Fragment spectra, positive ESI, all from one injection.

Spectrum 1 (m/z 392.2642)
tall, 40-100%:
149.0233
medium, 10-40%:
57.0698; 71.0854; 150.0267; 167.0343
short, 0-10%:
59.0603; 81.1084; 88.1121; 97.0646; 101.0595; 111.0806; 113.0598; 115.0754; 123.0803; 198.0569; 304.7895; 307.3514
Tentative composition C19H38NO7+. Another ion of the same compound would help confirm this. The spectrum may be mixed. RT 6.3 min. Collision energy 30.
Peaks:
- 57.0698: C4H9+
- 71.0854: C5H11+
- 88.1121: C5H14N+
- 97.0646: C6H9O+
- 101.0595: C5H9O2+
- 111.0806: C7H11O+
- 113.0598: C6H9O2+
- 115.0754: C6H11O2+
- 123.0803: C8H11O+
- 149.0233: C8H5O3+
- 167.0343: C8H7O4+

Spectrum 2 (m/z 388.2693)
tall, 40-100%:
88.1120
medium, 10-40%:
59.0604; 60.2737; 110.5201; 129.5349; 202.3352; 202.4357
Tentative composition C20H38NO6+. A better scan would help confirm this. Some main peaks are unassigned, so the spectrum may be mixed. The spectrum may be mixed. RT 6.3 min. Collision energy 30.

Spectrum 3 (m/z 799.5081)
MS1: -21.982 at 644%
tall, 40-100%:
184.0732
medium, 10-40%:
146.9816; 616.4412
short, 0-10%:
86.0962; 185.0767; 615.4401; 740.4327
Ion formula C44H74NNaO8P+; adduct and structure open. Class: Glycerophospholipids. What was isolated is the M+1 isotope of that ion. RT 6.3 min. Collision energy 30.

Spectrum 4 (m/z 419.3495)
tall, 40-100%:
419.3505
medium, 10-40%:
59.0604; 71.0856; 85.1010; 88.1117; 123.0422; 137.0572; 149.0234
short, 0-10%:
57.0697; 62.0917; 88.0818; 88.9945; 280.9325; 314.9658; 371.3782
By mass alone: 88.1117 C5H14N+, 85.1010 C6H13+, 71.0856 C5H11+, 59.0604 C2H7N2+, 57.0697 C4H9+. No confident formula. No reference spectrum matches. The spectrum may be mixed. RT 6.3 min. Collision energy 30.

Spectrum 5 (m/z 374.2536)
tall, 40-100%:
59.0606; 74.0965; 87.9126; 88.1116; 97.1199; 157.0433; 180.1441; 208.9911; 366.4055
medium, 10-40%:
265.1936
Tentative composition C19H36NO6+. A better scan would help confirm this. Some main peaks are unassigned, so the spectrum may be mixed. The spectrum may be mixed. RT 6.3 min. Collision energy 30.

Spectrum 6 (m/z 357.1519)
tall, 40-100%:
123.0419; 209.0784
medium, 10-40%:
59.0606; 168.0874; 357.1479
Tentative composition C15H26NaO8+. A better scan would help confirm this. The spectrum may be mixed. RT 6.3 min. Collision energy 30.
Peaks:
- 123.0419: C5H8NaO2+
- 209.0784: C9H14NaO4+
- 357.1479: C15H26NaO8+ precursor

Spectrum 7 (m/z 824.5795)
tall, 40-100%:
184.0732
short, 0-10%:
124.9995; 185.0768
Likely the lipid PC 38:5;O (C46H82NO9P, [M+H]+). The spectrum may be mixed. RT 6.3 min. Collision energy 30.
Peaks:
- 184.0732: C5H15NO4P+

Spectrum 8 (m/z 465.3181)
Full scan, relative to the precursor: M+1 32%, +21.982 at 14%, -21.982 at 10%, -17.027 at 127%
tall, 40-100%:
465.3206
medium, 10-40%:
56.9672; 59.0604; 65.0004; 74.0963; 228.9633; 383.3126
Tentative composition C25H46NaO6+. A better scan would help confirm this. RT 6.3 min. Collision energy 30.

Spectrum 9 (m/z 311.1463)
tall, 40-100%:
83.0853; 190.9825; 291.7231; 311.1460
Ion formula C14H24NaO6+; adduct and structure open. Another ion of the same compound would help confirm this. The spectrum may be mixed. RT 6.3 min. Collision energy 30.

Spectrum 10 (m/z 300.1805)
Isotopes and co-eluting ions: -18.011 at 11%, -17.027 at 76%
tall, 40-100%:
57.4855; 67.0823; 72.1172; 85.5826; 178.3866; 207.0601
Tentative composition C15H26NO5+. A better scan would help confirm this. Some main peaks are unassigned, so the spectrum may be mixed. RT 6.3 min. Collision energy 30.

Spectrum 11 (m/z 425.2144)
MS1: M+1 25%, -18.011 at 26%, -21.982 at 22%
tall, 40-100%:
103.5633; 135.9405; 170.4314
Tentative composition C20H34NaO8+. Another ion of the same compound would help confirm this. Some main peaks are unassigned, so the spectrum may be mixed. RT 6.3 min. Collision energy 30.

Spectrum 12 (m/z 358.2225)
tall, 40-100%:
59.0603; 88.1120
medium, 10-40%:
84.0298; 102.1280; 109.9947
Tentative composition C18H32NO6+. A better scan would help confirm this. The spectrum may be mixed. RT 6.3 min. Collision energy 30.
Peaks:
- 88.1120: C5H14N+
- 102.1280: C6H16N+

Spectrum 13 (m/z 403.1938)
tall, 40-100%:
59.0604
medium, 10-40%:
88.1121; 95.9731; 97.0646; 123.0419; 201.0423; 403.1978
By mass alone: 97.0646 C6H9O+, 88.1121 C5H14N+, 59.0604 C2H7N2+. No confident formula. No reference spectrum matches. The spectrum may be mixed. RT 6.3 min. Collision energy 30.

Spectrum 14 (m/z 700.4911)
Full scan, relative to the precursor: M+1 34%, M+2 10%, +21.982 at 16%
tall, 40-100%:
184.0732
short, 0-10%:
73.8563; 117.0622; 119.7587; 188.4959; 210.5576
A weak lead: PC 30:3, C38H70NO8P, [M+H]+. A better scan would help confirm this. RT 6.3 min. Collision energy 30.
Peaks:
- 184.0732: C5H15NO4P+

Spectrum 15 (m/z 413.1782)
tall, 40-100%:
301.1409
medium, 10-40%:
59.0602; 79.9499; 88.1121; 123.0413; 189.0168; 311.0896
By mass alone: 88.1121 C5H14N+, 59.0602 C2H7N2+. Candidate ion formulas, none certain: C16H25N6O7+, score 0.09. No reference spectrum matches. The spectrum may be mixed. RT 6.3 min. Collision energy 30.

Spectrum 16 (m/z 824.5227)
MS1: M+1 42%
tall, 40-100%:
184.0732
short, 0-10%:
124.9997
Tentative composition C46H76NNaO8P+. Class: Glycerophospholipids. A better scan would help confirm this. RT 6.3 min. Collision energy 30.

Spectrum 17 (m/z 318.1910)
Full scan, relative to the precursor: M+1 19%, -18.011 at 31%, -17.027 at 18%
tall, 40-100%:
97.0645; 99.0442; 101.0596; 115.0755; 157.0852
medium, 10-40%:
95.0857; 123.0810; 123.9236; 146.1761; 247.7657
Likely formula C15H24O6 ([M+NH4]+, ion C15H28NO6+). RT 6.3 min. Collision energy 30.
Peaks:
- 95.0857: C7H11+
- 97.0645: C6H9O+
- 99.0442: C5H7O2+
- 101.0596: C5H9O2+
- 115.0755: C6H11O2+
- 123.0810: C8H11O+
- 157.0852: C8H13O3+

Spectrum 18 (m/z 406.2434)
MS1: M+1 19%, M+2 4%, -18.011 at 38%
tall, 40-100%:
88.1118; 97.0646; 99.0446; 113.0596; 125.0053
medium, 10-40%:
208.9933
Tentative composition C19H36NO8+. A better scan would help confirm this. RT 6.3 min. Collision energy 30.
Peaks:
- 88.1118: C5H14N+
- 97.0646: C6H9O+
- 99.0446: C5H7O2+
- 113.0596: C6H9O2+

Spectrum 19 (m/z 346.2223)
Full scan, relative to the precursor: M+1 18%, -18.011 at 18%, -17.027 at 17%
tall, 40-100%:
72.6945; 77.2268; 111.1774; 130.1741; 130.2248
Tentative composition C17H32NO6+. A better scan would help confirm this. Some main peaks are unassigned, so the spectrum may be mixed. RT 6.3 min. Collision energy 30.

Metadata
Organism or sample type: Caenorhabditis elegans
MS platform: Thermo Orbitrap ID-X Tribrid
Genotype: wild type
Material: whole worms (day 1 adults)
Method: positive mode lipidomics, C18
Medium: NGM plates with OP50, 51 mM NaCl
Time: day 1 adult
Run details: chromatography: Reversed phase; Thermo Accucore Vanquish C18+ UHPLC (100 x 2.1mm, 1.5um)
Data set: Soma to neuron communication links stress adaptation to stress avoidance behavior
